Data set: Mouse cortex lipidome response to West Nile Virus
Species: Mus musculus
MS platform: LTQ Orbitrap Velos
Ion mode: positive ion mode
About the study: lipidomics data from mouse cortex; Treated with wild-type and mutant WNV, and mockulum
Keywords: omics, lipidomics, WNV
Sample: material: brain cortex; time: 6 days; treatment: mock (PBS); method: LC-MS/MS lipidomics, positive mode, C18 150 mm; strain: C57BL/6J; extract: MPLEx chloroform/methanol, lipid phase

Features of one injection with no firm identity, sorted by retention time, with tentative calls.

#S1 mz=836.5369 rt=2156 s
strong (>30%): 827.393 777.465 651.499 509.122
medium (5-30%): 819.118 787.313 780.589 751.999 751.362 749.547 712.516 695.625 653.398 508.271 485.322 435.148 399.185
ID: Composition C46H79NO10P+; not identified further. This scan alone may not settle the call.

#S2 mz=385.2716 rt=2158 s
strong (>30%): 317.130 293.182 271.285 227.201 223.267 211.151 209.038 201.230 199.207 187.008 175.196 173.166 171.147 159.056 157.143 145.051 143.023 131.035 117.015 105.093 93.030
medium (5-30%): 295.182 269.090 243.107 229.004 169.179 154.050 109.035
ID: Composition C25H37O3+; not identified further. This scan alone may not settle the call. Much of the strong signal is not assigned to this ion.

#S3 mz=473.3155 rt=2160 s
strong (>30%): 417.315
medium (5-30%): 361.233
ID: Best ion formula, uncertain: C29H46O3P+. This scan alone may not settle the call. Much of the strong signal is not assigned to this ion.

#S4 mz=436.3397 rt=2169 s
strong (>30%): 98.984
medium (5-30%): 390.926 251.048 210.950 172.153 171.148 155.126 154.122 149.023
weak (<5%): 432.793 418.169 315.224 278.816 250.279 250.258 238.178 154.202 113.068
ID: Best ion formula, uncertain: C26H46NO4+. This scan alone may not settle the call. Much of the strong signal is not assigned to this ion.

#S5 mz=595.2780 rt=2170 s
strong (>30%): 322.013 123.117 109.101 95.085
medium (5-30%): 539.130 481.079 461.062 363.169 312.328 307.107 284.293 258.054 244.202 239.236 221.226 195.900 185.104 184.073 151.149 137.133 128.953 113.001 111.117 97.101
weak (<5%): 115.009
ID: Candidate ion formulas, none certain: C36H39N2O6+ 0.19. Fragments with one fitting formula: 123.117 C9H15+, 111.117 C8H15+, 109.101 C8H13+, 97.101 C7H13+, 95.085 C7H11+.

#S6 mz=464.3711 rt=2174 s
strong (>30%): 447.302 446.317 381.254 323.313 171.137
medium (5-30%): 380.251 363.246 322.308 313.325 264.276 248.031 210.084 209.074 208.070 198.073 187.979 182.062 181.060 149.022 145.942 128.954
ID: Best ion formula, uncertain: C28H50NO4+. This scan alone may not settle the call. Much of the strong signal is not assigned to this ion.

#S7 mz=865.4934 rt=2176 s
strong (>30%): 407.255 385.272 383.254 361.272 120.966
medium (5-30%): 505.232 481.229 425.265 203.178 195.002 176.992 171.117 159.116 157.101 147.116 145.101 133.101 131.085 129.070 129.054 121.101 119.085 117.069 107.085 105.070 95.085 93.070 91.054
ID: Fragments with one fitting formula: 171.117 C13H15+, 159.116 C12H15+, 157.101 C12H13+, 147.116 C11H15+, 145.101 C11H13+, 133.101 C10H13+, 131.085 C10H11+, 129.070 C10H9+, 121.101 C9H13+, 119.085 C9H11+, 117.069 C9H9+, 107.085 C8H11+, 105.070 C8H9+, 95.085 C7H11+, 93.070 C7H9+, 91.054 C7H7+. Commonly read as 91.054 (benzyl or tropylium), though other structures fit.

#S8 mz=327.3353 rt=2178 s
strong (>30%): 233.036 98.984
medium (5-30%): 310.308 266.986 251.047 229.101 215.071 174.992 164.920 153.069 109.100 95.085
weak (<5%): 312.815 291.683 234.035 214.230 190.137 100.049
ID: Fragments with one fitting formula: 109.100 C8H13+, 95.085 C7H11+.

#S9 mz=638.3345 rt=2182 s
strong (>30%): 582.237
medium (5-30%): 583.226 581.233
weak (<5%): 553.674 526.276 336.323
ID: Best ion formula, uncertain: C33H54NO7P2+. Another ion of the same compound would help confirm this. Much of the strong signal is not assigned to this ion.

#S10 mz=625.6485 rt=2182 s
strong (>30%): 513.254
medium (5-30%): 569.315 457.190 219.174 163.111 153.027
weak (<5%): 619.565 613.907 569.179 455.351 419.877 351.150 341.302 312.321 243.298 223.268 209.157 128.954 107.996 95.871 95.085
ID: Best ion formula, uncertain: C40H83N2O2+. What was isolated is the M+2 isotope of that ion.

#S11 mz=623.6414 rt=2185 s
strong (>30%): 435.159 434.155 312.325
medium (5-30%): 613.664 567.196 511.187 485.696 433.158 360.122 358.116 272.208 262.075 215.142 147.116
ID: Best ion formula, uncertain: C40H83N2O2+.

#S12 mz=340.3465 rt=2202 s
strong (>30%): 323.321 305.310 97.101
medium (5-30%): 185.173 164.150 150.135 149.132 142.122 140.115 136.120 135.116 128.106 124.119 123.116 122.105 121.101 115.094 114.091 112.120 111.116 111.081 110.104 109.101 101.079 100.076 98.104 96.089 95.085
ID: Losses from the precursor: NH3 to 323.321, H2O + NH3 to 305.310. Fragments with one fitting formula: 135.116 C10H15+, 123.116 C9H15+, 121.101 C9H13+, 114.091 C6H12NO+, 111.116 C8H15+, 111.081 C7H11O+, 109.101 C8H13+, 100.076 C5H10NO+, 97.101 C7H13+, 95.085 C7H11+.

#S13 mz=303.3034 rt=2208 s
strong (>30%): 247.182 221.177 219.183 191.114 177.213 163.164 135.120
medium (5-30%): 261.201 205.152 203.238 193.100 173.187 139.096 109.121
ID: Composition C22H39+; not identified further. This scan alone may not settle the call. Much of the strong signal is not assigned to this ion.

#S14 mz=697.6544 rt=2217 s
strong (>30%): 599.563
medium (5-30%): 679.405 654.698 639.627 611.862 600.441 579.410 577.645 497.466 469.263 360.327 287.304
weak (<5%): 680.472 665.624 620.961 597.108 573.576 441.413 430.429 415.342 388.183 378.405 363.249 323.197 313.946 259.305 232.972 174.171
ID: Candidate ion formulas, none certain: C46H85N2O2+ 0.10.

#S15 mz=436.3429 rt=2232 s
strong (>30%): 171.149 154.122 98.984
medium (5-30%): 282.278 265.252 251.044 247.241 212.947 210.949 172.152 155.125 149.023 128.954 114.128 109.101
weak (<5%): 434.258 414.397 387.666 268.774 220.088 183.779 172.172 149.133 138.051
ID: Fragments with one fitting formula: 154.122 C9H16NO+, 114.128 C7H16N+, 109.101 C8H13+.

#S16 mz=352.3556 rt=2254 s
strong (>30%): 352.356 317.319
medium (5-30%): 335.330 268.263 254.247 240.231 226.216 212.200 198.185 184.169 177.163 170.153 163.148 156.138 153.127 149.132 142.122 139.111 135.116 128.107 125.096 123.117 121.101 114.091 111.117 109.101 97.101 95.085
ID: Tentatively the lipid FA 23:1 amide (C23H45NO, [M+H]+).
Annotated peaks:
- 95.085 C7H11+
- 97.101 C7H13+
- 109.101 C8H13+
- 111.117 C8H15+
- 114.091 C6H12NO+
- 121.101 C9H13+
- 123.117 C9H15+
- 125.096 C8H13O+
- 128.107 C7H14NO+
- 135.116 C10H15+
- 139.111 C9H15O+
- 142.122 C8H16NO+
- 149.132 C11H17+
- 153.127 C10H17O+
- 156.138 C9H18NO+
- 163.148 C12H19+
- 170.153 C10H20NO+
- 177.163 C13H21+
- 184.169 C11H22NO+
- 198.185 C12H24NO+
- 212.200 C13H26NO+
- 226.216 C14H28NO+
- 240.231 C15H30NO+
- 254.247 C16H32NO+ loss of C7H14
- 268.263 C17H34NO+ loss of C6H12
- 317.319 C23H41+ loss of H2O + NH3
- 335.330 C23H43O+ loss of NH3
- 352.356 C23H46NO+ (precursor)

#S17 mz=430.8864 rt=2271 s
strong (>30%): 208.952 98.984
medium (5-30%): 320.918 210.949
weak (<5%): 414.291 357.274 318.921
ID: Likely inorganic or metal-containing ion.

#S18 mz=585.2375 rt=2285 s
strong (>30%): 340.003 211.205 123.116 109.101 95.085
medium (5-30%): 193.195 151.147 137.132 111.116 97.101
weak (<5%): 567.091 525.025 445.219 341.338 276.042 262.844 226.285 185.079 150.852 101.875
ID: Fragments with one fitting formula: 151.147 C11H19+, 137.132 C10H17+, 123.116 C9H15+, 111.116 C8H15+, 109.101 C8H13+, 97.101 C7H13+, 95.085 C7H11+.

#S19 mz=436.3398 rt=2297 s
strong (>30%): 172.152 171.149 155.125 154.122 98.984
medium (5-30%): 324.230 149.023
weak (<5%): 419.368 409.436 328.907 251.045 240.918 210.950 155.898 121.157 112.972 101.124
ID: Best ion formula, uncertain: C26H46NO4+. This scan alone may not settle the call. Much of the strong signal is not assigned to this ion.
